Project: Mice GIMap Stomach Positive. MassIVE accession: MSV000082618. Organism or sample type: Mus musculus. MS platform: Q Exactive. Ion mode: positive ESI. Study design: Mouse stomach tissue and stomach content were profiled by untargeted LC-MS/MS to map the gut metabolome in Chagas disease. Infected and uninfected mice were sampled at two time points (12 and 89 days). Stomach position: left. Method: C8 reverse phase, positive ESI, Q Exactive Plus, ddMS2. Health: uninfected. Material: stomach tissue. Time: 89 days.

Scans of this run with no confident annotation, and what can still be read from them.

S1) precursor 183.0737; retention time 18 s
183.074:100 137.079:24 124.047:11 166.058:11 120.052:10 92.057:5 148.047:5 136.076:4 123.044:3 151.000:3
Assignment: The ion is C6H12N2NaO3+. Another ion of the same compound would help confirm this.

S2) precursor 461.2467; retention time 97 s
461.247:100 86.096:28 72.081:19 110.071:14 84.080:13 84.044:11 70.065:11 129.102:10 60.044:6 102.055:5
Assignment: C20H34N6NaO5+; most likely C20H34N6O5 as [M+Na]+. No structure assigned. Another ion of the same compound would help confirm this.
Peak assignments: m/z 461.247 precursor; m/z 129.102 C6H13N2O+; m/z 110.071 C5H8N3+; m/z 102.055 C4H8NO2+; m/z 86.096 C5H12N+; m/z 84.080 C5H10N+; m/z 84.044 C4H6NO+; m/z 72.081 C4H10N+; m/z 70.065 C4H8N+; m/z 60.044 C2H6NO+

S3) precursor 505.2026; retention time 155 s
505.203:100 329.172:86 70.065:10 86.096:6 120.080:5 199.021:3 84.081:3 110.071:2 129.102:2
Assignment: Mass differences fit C6H8O6 to 329.172. Fragments with one fitting formula: 120.080 C8H10N+, 86.096 C5H12N+, 70.065 C4H8N+. Formula: undetermined. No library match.
